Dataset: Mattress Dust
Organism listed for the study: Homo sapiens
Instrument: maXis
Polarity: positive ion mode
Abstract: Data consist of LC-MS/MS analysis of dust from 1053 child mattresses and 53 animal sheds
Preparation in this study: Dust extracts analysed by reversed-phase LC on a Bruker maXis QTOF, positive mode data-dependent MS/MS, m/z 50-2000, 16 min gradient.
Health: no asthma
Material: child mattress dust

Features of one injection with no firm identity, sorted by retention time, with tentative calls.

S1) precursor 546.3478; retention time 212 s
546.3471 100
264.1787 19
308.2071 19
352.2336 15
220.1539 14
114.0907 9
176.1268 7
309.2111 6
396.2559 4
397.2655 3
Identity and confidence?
C24H52NO12+; most likely C24H51NO12 as [M+H]+. No structure assigned. Confidence 0.73.
Peak formulas, by exact mass: 114.0907: C6H12NO+ | 176.1268: C8H18NO3+ | 220.1539: C10H22NO4+ | 264.1787: C12H26NO5+ | 308.2071: C14H30NO6+ | 352.2336: C16H34NO7+ (C8H18O5 lost) | 396.2559: C18H38NO8+ (C6H14O4 lost) | 546.3471: C24H52NO12+ precursor
Chance of each structure for C24H51NO12 [M+H]+: OCCOCCOCCOCCOCCOCCNCCOCCOCCOCCOCCOCCO: 0.10 | OCCOCCOCCOCCNCCOCCOCCOCCOCCOCCOCCOCCO: 0.08 | OCCOCCOCCOCCOCCNCCOCCOCCOCCOCCOCCOCCO: 0.05 | not listed: 0.77

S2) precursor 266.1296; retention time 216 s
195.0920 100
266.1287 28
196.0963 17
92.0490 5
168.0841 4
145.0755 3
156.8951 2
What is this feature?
C16H16N3O+; most likely C16H15N3O as [M+H]+. No structure assigned. Confidence 0.86.
Peak formulas, by exact mass: 92.0490: C6H6N+ (C10H10N2O lost) | 195.0920: C13H11N2+ (C3H5NO lost) | 266.1287: C16H16N3O+ precursor

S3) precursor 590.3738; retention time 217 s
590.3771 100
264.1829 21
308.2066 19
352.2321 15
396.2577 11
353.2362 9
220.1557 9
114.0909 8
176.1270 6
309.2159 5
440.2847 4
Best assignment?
Best ion formula, uncertain: C26H56NO13+. Confidence 0.53.
Peak formulas, by exact mass: 114.0909: C6H12NO+ | 176.1270: C8H18NO3+ | 220.1557: C10H22NO4+ | 264.1829: C12H26NO5+ | 308.2066: C14H30NO6+ | 352.2321: C16H34NO7+ | 396.2577: C18H38NO8+ (C8H18O5 lost) | 440.2847: C20H42NO9+ (C6H14O4 lost) | 590.3771: C26H56NO13+ precursor
Chance of each structure for C26H55NO13 [M+H]+: OCCOCCOCCOCCOCCOCCNCCOCCOCCOCCOCCOCCOCCO: 0.06 | NCCOCCOCCOCCOCCOCCOCCOCCOCCOCCOCCOCCOCCO: 0.05 | not listed: 0.89

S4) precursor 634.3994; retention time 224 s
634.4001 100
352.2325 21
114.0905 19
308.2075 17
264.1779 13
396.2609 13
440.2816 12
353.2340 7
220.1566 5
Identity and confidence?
Best ion formula, uncertain: C28H60NO14+. Confidence 0.59.
Peak formulas, by exact mass: 114.0905: C6H12NO+ | 220.1566: C10H22NO4+ | 264.1779: C12H26NO5+ | 308.2075: C14H30NO6+ | 352.2325: C16H34NO7+ | 396.2609: C18H38NO8+ | 440.2816: C20H42NO9+ (C8H18O5 lost) | 634.4001: C28H60NO14+ precursor
Chance of each structure for C28H59NO14 [M+H]+: NCCOCCOCCOCCOCCOCCOCCOCCOCCOCCOCCOCCOCCOCCO: 0.06 | OCCOCCOCCOCCOCCOCCOCCNCCOCCOCCOCCOCCOCCOCCO: 0.06 | OCCOCCOCCOCCOCCOCCNCCOCCOCCOCCOCCOCCOCCOCCO: 0.05 | not listed: 0.83

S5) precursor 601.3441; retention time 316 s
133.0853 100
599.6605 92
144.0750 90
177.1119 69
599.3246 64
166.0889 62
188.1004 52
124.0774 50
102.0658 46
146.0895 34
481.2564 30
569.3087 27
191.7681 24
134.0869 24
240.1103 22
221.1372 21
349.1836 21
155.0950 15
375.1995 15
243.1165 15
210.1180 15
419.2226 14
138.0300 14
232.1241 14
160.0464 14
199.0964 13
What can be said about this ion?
Fragments with one fitting formula: 144.0750 C5H10N3O2+, 124.0774 C7H10NO+.

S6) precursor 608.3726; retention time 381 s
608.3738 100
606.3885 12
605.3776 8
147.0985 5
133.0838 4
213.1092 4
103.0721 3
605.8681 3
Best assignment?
Best ion formula, uncertain: C26H59NO12P+. This ion alone may not settle the call.

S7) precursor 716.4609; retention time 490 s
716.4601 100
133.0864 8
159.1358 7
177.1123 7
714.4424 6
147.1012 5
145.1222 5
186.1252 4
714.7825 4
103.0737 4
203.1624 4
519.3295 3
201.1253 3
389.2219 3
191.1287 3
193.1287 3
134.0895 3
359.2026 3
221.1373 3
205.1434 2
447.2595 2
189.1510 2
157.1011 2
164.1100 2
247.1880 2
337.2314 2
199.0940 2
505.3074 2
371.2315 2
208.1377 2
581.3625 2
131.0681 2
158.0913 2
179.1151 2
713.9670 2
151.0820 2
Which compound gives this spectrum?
Best ion formula, uncertain: C34H70NO12S+. Confidence 0.59.
Peak formulas, by exact mass: 103.0737: C5H11O2+ | 145.1222: C8H17O2+ | 157.1011: C12H13+ | 164.1100: C7H18NOS+ | 191.1287: C9H19O4+ | 199.0940: C10H15O4+ | 201.1253: C14H17O+ | 203.1624: C11H23O3+ | 205.1434: C10H21O4+ | 208.1377: C9H22NO2S+ | 247.1880: C13H27O4+ | 716.4601: C34H70NO12S+ precursor

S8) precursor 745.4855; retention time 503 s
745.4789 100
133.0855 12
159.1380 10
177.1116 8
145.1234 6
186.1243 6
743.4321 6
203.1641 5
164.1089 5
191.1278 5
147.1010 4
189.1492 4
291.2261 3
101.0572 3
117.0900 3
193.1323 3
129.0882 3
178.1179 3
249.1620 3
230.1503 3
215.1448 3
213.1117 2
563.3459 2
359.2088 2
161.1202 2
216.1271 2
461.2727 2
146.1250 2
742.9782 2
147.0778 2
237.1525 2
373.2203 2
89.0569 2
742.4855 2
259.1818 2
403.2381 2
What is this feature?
No annotation.

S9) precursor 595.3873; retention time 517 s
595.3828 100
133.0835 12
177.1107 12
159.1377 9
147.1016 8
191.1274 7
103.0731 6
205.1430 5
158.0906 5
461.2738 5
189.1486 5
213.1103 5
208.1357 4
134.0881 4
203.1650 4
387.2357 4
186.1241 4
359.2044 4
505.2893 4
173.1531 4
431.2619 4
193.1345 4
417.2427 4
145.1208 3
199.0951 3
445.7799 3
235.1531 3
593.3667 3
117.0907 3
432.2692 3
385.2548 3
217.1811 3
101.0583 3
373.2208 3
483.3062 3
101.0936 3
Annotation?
Best ion formula, uncertain: C33H55O9+. A better scan would help confirm this. Confidence 0.55.
Peak formulas, by exact mass: 101.0583: C5H9O2+ | 117.0907: C6H13O2+ | 145.1208: C8H17O2+ | 159.1377: C9H19O2+ | 173.1531: C10H21O2+ | 189.1486: C10H21O3+ | 191.1274: C9H19O4+ | 199.0951: C10H15O4+ | 203.1650: C11H23O3+ | 205.1430: C10H21O4+ | 213.1103: C11H17O4+ | 217.1811: C12H25O3+ | 235.1531: C11H23O5+ | 359.2044: C18H31O7+ | 373.2208: C19H33O7+ | 385.2548: C21H37O6+ | 387.2357: C20H35O7+ | 431.2619: C22H39O8+ (C11H16O lost) | 461.2738: C23H41O9+ (C10H14 lost) | 483.3062: C30H43O5+ (C3H12O4 lost) | 595.3828: C33H55O9+ precursor

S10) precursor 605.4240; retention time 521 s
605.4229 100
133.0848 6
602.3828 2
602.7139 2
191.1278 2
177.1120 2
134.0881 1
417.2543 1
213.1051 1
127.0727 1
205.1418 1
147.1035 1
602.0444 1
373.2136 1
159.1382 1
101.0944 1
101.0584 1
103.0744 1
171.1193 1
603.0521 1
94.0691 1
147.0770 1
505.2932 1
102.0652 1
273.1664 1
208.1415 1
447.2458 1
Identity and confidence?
Likely Polidocanol, CCCCCCCCCCCCOCCOCCOCCOCCOCCOCCOCCOCCOCCO or a close isomer (C30H62O10, [M+Na]+). A better scan would help confirm this. Confidence 0.80.
Peak formulas, by exact mass: 101.0584: C5H9O2+ | 101.0944: C6H13O+ | 103.0744: C5H11O2+ | 127.0727: C5H12NaO2+ | 159.1382: C9H19O2+ | 191.1278: C9H19O4+ | 205.1418: C10H21O4+ | 505.2932: C23H46NaO10+ (C7H16 lost) | 605.4229: C30H62NaO10+ precursor
Chance of each structure for C30H62O10 [M+Na]+: Polidocanol, CCCCCCCCCCCCOCCOCCOCCOCCOCCOCCOCCOCCOCCO: 0.80 | not listed: 0.20

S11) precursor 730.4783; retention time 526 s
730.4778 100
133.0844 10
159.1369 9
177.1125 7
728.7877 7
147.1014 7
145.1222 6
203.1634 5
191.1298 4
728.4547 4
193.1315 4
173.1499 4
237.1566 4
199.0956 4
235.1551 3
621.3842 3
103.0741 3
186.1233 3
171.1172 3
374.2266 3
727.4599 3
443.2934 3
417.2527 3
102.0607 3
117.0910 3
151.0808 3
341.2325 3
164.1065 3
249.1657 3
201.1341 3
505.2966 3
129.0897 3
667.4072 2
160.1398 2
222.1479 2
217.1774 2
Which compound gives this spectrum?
Ranked ion formulas (unconfirmed): C38H68NO12+, score 0.08.

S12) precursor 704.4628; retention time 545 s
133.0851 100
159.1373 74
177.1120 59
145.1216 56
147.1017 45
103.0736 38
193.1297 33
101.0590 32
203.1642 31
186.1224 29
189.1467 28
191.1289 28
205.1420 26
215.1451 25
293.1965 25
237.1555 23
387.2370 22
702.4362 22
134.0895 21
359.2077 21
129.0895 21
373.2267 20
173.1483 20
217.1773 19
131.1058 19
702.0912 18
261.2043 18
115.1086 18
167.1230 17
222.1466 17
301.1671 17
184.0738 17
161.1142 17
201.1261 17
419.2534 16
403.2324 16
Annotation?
Ranked ion formulas (unconfirmed): C36H66NO12+, score 0.08.

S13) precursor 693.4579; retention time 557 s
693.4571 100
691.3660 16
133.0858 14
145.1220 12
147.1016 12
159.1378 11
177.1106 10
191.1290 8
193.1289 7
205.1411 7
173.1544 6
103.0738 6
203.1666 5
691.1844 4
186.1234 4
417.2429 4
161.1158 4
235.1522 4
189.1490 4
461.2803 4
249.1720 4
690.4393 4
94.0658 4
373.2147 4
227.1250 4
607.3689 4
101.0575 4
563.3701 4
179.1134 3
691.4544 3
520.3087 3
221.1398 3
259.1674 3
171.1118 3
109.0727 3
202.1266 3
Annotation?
Best ion formula, uncertain: C34H70KO11+. This ion alone may not settle the call. Confidence 0.50.
Peak formulas, by exact mass: 103.0738: C5H11O2+ | 145.1220: C8H17O2+ | 159.1378: C9H19O2+ | 161.1158: C8H17O3+ | 173.1544: C10H21O2+ | 189.1490: C10H21O3+ | 191.1290: C9H19O4+ | 205.1411: C10H21O4+ | 227.1250: C12H19O4+ | 235.1522: C11H23O5+ | 249.1720: C12H25O5+ | 259.1674: C17H23O2+ | 563.3701: C31H56KO6+ (C3H14O5 lost)

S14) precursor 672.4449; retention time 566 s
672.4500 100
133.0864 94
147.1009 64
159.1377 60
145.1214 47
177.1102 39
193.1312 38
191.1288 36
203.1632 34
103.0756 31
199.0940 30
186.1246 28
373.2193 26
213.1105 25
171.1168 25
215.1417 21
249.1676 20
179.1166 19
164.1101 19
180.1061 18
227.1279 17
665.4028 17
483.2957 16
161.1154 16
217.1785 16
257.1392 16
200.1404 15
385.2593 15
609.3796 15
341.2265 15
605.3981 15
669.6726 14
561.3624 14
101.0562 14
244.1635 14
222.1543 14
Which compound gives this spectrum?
Ranked ion formulas (unconfirmed): C39H62NO8+, score 0.28.

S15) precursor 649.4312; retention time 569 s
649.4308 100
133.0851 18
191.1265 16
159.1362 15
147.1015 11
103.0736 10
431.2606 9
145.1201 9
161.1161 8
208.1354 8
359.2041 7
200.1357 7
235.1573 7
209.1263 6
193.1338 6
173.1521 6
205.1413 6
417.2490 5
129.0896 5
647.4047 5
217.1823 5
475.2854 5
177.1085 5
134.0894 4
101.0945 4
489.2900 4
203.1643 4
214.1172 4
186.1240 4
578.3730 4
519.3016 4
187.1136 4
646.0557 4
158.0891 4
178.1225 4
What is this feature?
Best ion formula, uncertain: C37H61O9+. Confidence 0.52.
Peak formulas, by exact mass: 101.0945: C6H13O+ | 103.0736: C5H11O2+ | 129.0896: C7H13O2+ | 159.1362: C9H19O2+ | 161.1161: C8H17O3+ | 173.1521: C10H21O2+ | 187.1136: C13H15O+ | 191.1265: C9H19O4+ | 203.1643: C11H23O3+ | 205.1413: C10H21O4+ | 359.2041: C18H31O7+ | 417.2490: C21H37O8+ | 431.2606: C22H39O8+ | 475.2854: C24H43O9+ (C13H18 lost) | 489.2900: C28H41O7+ (C9H20O2 lost) | 649.4308: C37H61O9+ precursor

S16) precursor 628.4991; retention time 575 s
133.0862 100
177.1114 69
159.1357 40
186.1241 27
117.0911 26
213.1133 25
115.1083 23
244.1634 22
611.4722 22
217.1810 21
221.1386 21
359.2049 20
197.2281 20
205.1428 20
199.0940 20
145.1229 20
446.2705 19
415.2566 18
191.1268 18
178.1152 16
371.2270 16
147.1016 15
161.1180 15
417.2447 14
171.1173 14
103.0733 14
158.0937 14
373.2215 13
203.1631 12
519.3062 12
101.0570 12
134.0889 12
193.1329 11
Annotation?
[M+NH4]+ of C32H66O10; a weak lead is CCCCCCCCCCCCCCOCCOCCOCCOCCOCCOCCOCCOCCOCCO or something close to it. Confidence 0.50.
Peak formulas, by exact mass: 117.0911: C6H13O2+ | 145.1229: C8H17O2+ | 161.1180: C8H17O3+ | 171.1173: C13H15+ | 191.1268: C9H19O4+ | 197.2281: C14H29+ | 199.0940: C10H15O4+ | 203.1631: C11H23O3+ | 205.1428: C10H21O4+ | 213.1133: C11H17O4+ | 217.1810: C12H25O3+ | 371.2270: C16H35O9+ | 415.2566: C18H39O10+ | 611.4722: C32H67O10+ (NH3 lost)
Chance of each structure for C32H66O10 [M+NH4]+: CCCCCCCCCCCCCCOCCOCCOCCOCCOCCOCCOCCOCCOCCO: 0.40 | CCCCCCCCCCCCOCC(C)OCC(C)OCCOCCOCCOCCOCCOCCOCCO: 0.07 | CCCCCCCCCCCCOCC(CC)OCCOCCOCCOCCOCCOCCOCCOCCO: 0.04 | not listed: 0.49
